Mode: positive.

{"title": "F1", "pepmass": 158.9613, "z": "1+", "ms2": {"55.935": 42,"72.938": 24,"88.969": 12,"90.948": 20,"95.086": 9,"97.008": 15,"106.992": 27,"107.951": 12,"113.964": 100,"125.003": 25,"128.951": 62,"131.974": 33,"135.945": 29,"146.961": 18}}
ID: Likely inorganic or metal-containing ion. Retention time: 131 s.

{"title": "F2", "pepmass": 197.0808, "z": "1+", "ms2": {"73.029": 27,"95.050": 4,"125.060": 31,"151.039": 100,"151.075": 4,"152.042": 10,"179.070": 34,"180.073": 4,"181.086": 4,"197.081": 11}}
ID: Tentatively beta-Hydroxypropiovanillone, COc1cc(C(=O)CCO)ccc1O (C10H12O4, [M+H]+). Retention time: 132 s.
Peak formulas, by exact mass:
- 73.029 C3H5O2+
- 125.060 C7H9O2+
- 151.039 C8H7O3+
- 151.075 C9H11O2+
- 179.070 C10H11O3+
- 197.081 precursor
Structure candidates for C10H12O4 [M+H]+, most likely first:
- beta-Hydroxypropiovanillone, COc1cc(C(=O)CCO)ccc1O (0.57)
- 3-hydroxy-1-(3-hydroxy-4-methoxyphenyl)propan-1-one, COc1ccc(C(=O)CCO)cc1O (0.03)
- other (0.40)

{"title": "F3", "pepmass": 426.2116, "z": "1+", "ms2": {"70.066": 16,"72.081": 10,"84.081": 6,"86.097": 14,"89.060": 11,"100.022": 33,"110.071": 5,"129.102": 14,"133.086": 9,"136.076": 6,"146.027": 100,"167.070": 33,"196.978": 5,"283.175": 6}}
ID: Tentative composition C21H32NO8+. A better scan would help confirm this. Some main peaks are unassigned, so the spectrum may be mixed. Retention time: 133 s.

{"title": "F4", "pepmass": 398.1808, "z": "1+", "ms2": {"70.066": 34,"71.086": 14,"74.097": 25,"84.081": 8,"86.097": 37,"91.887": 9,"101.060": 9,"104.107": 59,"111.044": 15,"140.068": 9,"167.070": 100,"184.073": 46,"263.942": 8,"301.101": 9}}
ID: Candidate ion formulas, none certain: C19H28NO8+ (51% of fragment height). Under C19H28NO8+: peaks explained: 167.070 C9H11O3+, 111.044 C6H7O2+, 101.060 C5H9O2+, 71.086 C5H11+. Retention time: 133 s.

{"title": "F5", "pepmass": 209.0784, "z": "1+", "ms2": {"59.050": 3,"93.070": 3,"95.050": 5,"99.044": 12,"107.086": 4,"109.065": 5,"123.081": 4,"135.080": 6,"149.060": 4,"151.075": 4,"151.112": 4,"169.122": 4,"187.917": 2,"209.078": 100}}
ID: Low-mass fragments fit 123.081 C8H11O+, 109.065 C7H9O+, 107.086 C8H11+, 99.044 C5H7O2+, 95.050 C6H7O+, 93.070 C7H9+. Retention time: 135 s.

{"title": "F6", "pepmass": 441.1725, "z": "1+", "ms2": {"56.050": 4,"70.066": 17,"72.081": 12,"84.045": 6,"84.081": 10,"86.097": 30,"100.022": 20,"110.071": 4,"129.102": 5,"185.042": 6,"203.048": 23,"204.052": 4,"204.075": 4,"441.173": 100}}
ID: Low-mass fragments fit 129.102 C6H13N2O+, 110.071 C5H8N3+, 86.097 C5H12N+, 84.081 C5H10N+, 84.045 C4H6NO+, 72.081 C4H10N+. Often a marker: 86.097 (leucine or isoleucine immonium), 84.081 (lysine or pipecolate immonium), 84.045 (glutamate or glutamine fragment); isomers are possible. Retention time: 137 s.

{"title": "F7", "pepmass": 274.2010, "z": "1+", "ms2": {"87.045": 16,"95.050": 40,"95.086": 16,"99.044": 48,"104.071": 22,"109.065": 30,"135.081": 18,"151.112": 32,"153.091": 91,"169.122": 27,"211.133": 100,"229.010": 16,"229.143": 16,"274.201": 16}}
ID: Tentative composition C14H28NO4+. Retention time: 138 s.
Peak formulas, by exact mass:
- 87.045 C4H7O2+
- 95.050 C6H7O+
- 95.086 C7H11+
- 99.044 C5H7O2+
- 109.065 C7H9O+
- 135.081 C9H11O+
- 169.122 C10H17O2+
- 211.133 C12H19O3+
- 229.143 C12H21O4+
- 274.201 precursor

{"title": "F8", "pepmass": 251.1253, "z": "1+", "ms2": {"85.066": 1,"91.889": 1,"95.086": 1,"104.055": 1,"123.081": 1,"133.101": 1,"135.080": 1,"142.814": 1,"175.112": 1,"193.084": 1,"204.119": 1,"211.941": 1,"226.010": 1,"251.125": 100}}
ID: Tentative composition C12H20NaO4+. A better scan would help confirm this. Retention time: 139 s.
Peak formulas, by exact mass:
- 85.066 C5H9O+
- 95.086 C7H11+
- 123.081 C8H11O+
- 133.101 C10H13+
- 135.080 C9H11O+
- 175.112 C12H15O+
- 193.084 C9H14NaO3+
- 251.125 precursor

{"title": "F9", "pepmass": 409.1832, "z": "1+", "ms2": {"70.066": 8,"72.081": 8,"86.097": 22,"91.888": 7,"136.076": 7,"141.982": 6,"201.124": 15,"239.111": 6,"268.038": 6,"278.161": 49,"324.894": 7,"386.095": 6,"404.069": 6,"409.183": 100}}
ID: Low-mass fragments fit 136.076 C8H10NO+, 86.097 C5H12N+. Often a marker: 86.097 (leucine or isoleucine immonium); isomers are possible. Retention time: 139 s.

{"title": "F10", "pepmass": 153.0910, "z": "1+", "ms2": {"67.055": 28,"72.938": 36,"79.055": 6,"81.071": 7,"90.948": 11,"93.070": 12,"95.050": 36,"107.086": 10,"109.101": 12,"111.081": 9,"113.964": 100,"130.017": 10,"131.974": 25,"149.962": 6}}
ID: Composition C9H13O2+; not identified further. May be an in-source fragment. Some main peaks are unassigned, so the spectrum may be mixed. Retention time: 140 s.

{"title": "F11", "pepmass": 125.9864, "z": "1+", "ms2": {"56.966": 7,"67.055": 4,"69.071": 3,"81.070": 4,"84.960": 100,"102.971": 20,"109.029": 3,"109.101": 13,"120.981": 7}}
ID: Reads as calcium adduct ion (CaC3H4NO2+). Retention time: 140 s.

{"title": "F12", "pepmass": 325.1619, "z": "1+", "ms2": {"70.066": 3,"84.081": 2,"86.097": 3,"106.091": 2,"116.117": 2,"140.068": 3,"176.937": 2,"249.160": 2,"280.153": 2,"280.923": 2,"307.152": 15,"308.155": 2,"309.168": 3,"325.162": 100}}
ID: Mass differences fit H2O to 307.152. Low-mass fragments fit 86.097 C5H12N+, 84.081 C5H10N+, 70.066 C4H8N+. Often a marker: 86.097 (leucine or isoleucine immonium), 70.066 (proline immonium); isomers are possible. Retention time: 141 s.

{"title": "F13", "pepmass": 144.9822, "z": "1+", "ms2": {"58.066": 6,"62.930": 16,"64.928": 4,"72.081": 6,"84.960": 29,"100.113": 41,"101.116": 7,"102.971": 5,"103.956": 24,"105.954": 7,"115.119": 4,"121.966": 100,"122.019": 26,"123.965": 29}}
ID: Likely inorganic or metal-containing ion. Retention time: 141 s.

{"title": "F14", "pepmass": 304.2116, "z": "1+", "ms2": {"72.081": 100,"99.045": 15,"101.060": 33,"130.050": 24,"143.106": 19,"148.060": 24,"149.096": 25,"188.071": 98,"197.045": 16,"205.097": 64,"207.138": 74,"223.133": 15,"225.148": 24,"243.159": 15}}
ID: Tentative composition C15H30NO5+. A better scan would help confirm this. Retention time: 142 s.
Peak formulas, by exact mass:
- 99.045 C5H7O2+
- 101.060 C5H9O2+
- 143.106 C8H15O2+
- 149.096 C10H13O+
- 207.138 C13H19O2+
- 223.133 C13H19O3+
- 225.148 C13H21O3+
- 243.159 C13H23O4+

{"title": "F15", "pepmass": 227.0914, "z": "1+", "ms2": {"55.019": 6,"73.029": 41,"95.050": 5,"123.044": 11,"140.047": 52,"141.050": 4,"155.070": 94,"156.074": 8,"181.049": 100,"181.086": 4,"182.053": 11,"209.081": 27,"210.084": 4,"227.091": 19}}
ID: [M+H]+ of C11H14O5, probably COc1cc(C(=O)CCO)cc(OC)c1O. Retention time: 142 s.
Peak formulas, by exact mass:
- 55.019 C3H3O+
- 73.029 C3H5O2+
- 95.050 C6H7O+
- 123.044 C7H7O2+
- 140.047 C7H8O3+•
- 155.070 C8H11O3+
- 181.049 C9H9O4+
- 181.086 C10H13O3+
- 209.081 C11H13O4+
- 227.091 precursor
Structure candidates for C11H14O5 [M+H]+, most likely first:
- COc1cc(C(=O)CCO)cc(OC)c1O (0.73)
- other (0.27)

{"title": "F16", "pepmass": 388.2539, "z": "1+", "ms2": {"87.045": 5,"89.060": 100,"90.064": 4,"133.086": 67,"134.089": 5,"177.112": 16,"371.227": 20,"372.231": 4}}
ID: [M+NH4]+ of C16H34O9, probably Octaethylene glycol, OCCOCCOCCOCCOCCOCCOCCOCCO. Retention time: 144 s.
Peak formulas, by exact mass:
- 87.045 C4H7O2+
- 89.060 C4H9O2+
- 133.086 C6H13O3+
- 177.112 C8H17O4+
- 371.227 C16H35O9+
Structure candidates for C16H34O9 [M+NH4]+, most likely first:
- Octaethylene glycol, OCCOCCOCCOCCOCCOCCOCCOCCO (0.89)
- other (0.11)

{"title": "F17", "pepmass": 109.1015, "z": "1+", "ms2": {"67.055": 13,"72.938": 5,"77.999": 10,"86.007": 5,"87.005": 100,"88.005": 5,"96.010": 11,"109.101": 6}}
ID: Composition C8H13+; not identified further. A better scan would help confirm this. Some main peaks are unassigned, so the spectrum may be mixed. Retention time: 145 s.

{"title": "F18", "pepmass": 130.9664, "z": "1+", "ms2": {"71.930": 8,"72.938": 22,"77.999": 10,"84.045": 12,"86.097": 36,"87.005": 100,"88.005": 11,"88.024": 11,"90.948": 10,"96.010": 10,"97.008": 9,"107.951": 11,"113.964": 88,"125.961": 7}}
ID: Reads as iron adduct ion (FeC2H5NO2+). A better scan would help confirm this. Retention time: 145 s.

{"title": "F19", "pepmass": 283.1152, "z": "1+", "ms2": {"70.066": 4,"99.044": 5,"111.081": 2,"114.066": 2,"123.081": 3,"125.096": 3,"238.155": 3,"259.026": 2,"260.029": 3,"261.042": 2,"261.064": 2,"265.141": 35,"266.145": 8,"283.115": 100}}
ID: Low-mass fragments fit 125.096 C8H13O+, 123.081 C8H11O+, 114.066 C4H8N3O+, 111.081 C7H11O+, 99.044 C5H7O2+. Retention time: 146 s.

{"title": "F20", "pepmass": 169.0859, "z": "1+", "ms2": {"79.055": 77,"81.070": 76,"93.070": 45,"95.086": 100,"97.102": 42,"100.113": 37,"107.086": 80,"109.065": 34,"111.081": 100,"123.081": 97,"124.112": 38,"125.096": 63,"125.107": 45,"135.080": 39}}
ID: C9H13O3+; most likely C9H12O3 as [M+H]+. No structure assigned. Retention time: 147 s.
Peak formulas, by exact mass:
- 79.055 C6H7+
- 81.070 C6H9+
- 93.070 C7H9+
- 95.086 C7H11+
- 97.102 C7H13+
- 107.086 C8H11+
- 109.065 C7H9O+
- 111.081 C7H11O+
- 123.081 C8H11O+
- 125.096 C8H13O+

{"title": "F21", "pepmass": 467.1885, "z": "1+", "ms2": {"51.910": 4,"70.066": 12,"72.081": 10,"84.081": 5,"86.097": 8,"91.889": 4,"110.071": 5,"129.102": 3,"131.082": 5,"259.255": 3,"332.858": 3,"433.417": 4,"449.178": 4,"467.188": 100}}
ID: Mass differences fit H2O to 449.178. Low-mass fragments fit 131.082 C5H11N2O2+, 129.102 C6H13N2O+, 110.071 C5H8N3+, 86.097 C5H12N+, 84.081 C5H10N+. Often a marker: 110.071 (histidine immonium), 86.097 (leucine or isoleucine immonium), 84.081 (lysine or pipecolate immonium); isomers are possible. Retention time: 150 s.

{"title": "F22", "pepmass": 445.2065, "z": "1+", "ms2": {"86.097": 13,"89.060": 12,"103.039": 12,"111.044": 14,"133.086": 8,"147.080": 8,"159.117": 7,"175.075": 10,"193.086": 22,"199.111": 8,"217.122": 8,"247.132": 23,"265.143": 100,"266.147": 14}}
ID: Mass differences fit C6H12O6 to 265.143. Low-mass fragments fit 159.117 C12H15+, 133.086 C6H13O3+, 111.044 C6H7O2+, 103.039 C4H7O3+, 89.060 C4H9O2+, 86.097 C5H12N+. Retention time: 150 s.

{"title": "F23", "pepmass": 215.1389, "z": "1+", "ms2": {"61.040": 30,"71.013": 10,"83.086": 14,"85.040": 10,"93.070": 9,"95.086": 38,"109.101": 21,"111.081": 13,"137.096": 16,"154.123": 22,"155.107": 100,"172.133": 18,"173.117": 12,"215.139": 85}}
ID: Tentatively Dethiobiotin, CC1NC(=O)NC1CCCCCC(=O)O (C10H18N2O3, [M+H]+). Retention time: 150 s.
Peak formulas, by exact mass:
- 71.013 C3H3O2+
- 83.086 C6H11+
- 85.040 C3H5N2O+
- 93.070 C7H9+
- 95.086 C7H11+
- 109.101 C8H13+
- 111.081 C7H11O+
- 137.096 C9H13O+
- 154.123 C9H16NO+
- 155.107 C9H15O2+
- 172.133 C9H18NO2+
- 173.117 C9H17O3+
- 215.139 precursor
Structure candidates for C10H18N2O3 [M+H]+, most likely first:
- Dethiobiotin, CC1NC(=O)NC1CCCCCC(=O)O (0.58)
- other (0.42)

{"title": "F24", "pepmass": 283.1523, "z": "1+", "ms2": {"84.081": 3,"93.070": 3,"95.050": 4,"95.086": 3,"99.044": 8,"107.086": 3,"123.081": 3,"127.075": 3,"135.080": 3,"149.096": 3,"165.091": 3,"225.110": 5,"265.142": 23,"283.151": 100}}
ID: Mass differences fit H2O to 265.142. Low-mass fragments fit 149.096 C10H13O+, 127.075 C7H11O2+, 123.081 C8H11O+, 107.086 C8H11+, 99.044 C5H7O2+, 95.086 C7H11+, 93.070 C7H9+. Retention time: 152 s.

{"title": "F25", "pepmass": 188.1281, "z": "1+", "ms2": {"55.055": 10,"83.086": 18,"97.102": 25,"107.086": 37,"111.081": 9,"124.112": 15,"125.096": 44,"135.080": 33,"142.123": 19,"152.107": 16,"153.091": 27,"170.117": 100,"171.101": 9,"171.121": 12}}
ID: Tentatively 9-amino-9-oxononanoic acid, NC(=O)CCCCCCCC(=O)O (C9H17NO3, [M+H]+). Retention time: 152 s.
Peak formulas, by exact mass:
- 55.055 C4H7+
- 83.086 C6H11+
- 97.102 C7H13+
- 107.086 C8H11+
- 111.081 C7H11O+
- 124.112 C8H14N+
- 125.096 C8H13O+
- 135.080 C9H11O+
- 142.123 C8H16NO+
- 152.107 C9H14NO+
- 153.091 C9H13O2+
- 170.117 C9H16NO2+
- 171.101 C9H15O3+
Structure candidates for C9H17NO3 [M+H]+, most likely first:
- 9-amino-9-oxononanoic acid, NC(=O)CCCCCCCC(=O)O (0.51)
- 8-amino-7-oxononanoic acid, CC(N)C(=O)CCCCCC(=O)O (0.07)
- 8-amino-2-methyl-8-oxooctanoic acid, CC(CCCCCC(N)=O)C(=O)O (0.05)
- other (0.37)

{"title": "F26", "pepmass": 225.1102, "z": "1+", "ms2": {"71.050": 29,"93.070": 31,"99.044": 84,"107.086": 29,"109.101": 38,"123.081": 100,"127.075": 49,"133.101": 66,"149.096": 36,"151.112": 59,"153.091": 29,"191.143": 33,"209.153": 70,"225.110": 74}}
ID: Low-mass fragments fit 151.112 C10H15O+, 149.096 C10H13O+, 133.101 C10H13+, 127.075 C7H11O2+, 109.101 C8H13+, 99.044 C5H7O2+. Retention time: 152 s.

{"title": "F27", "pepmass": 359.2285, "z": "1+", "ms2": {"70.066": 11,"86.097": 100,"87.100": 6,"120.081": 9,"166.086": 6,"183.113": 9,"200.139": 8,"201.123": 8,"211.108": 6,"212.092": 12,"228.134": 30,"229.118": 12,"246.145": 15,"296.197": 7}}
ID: [M+H]+ of C16H30N4O5; a weak lead is Leu-Asn-Ile, CCC(C)C(NC(=O)C(CC(N)=O)NC(=O)C(N)CC(C)C)C(=O)O or something close to it. Retention time: 153 s.
Peak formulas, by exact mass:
- 70.066 C4H8N+
- 86.097 C5H12N+
- 120.081 C8H10N+
- 166.086 C9H12NO2+
- 183.113 C9H15N2O2+
- 200.139 C9H18N3O2+
- 201.123 C9H17N2O3+
- 211.108 C10H15N2O3+
- 212.092 C10H14NO4+
- 228.134 C10H18N3O3+
- 229.118 C10H17N2O4+
- 246.145 C10H20N3O4+
- 296.197 C15H26N3O3+
Structure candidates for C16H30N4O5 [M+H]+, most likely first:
- Leu-Asn-Ile, CCC(C)C(NC(=O)C(CC(N)=O)NC(=O)C(N)CC(C)C)C(=O)O (0.17)
- Ile-Asn-Ile, CCC(C)C(N)C(=O)NC(CC(N)=O)C(=O)NC(C(=O)O)C(C)CC (0.12)
- Ile-Asn-Leu, CCC(C)C(N)C(=O)NC(CC(N)=O)C(=O)NC(CC(C)C)C(=O)O (0.07)
- Leu-Asn-Leu, CC(C)CC(N)C(=O)NC(CC(N)=O)C(=O)NC(CC(C)C)C(=O)O (0.06)
- other (0.58)

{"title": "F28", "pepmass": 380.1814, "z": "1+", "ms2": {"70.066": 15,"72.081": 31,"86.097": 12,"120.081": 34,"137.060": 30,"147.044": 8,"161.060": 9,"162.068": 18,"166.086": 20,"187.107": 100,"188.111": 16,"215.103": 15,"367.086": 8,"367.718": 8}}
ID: Tentative composition C18H26N3O6+. Retention time: 153 s.
Peak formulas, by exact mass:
- 70.066 C4H8N+
- 72.081 C4H10N+
- 86.097 C5H12N+
- 120.081 C8H10N+
- 137.060 C8H9O2+
- 147.044 C9H7O2+
- 161.060 C10H9O2+
- 162.068 C10H10O2+•
- 166.086 C9H12NO2+
- 187.107 C8H15N2O3+
- 215.103 C9H15N2O4+
Structure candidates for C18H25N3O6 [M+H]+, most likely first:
- Val-Asp-Phe, CC(C)C(N)C(=O)NC(CC(=O)O)C(=O)NC(Cc1ccccc1)C(=O)O (0.13)
- Asp-Val-Phe, CC(C)C(NC(=O)C(N)CC(=O)O)C(=O)NC(Cc1ccccc1)C(=O)O (0.10)
- CC(C)CC(NC(=O)C(N)C(=O)O)C(=O)NC(Cc1ccccc1)C(=O)O (in silico) (0.03)
- other (0.74)

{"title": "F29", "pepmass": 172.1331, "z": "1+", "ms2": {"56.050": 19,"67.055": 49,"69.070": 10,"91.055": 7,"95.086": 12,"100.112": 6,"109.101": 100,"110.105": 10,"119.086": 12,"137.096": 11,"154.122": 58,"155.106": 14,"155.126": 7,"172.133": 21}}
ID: C9H18NO2+; most likely C9H17NO2 as [M+H]+. No structure assigned. Retention time: 153 s.
Peak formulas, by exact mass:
- 56.050 C3H6N+
- 67.055 C5H7+
- 69.070 C5H9+
- 91.055 C7H7+
- 95.086 C7H11+
- 100.112 C6H14N+
- 109.101 C8H13+
- 119.086 C9H11+
- 137.096 C9H13O+
- 154.122 C9H16NO+
- 155.106 C9H15O2+
- 172.133 precursor

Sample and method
Organism or sample type: Homo sapiens
Instrument: Q Exactive
Study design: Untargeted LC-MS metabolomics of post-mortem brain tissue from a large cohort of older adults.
Material: brain tissue
Project: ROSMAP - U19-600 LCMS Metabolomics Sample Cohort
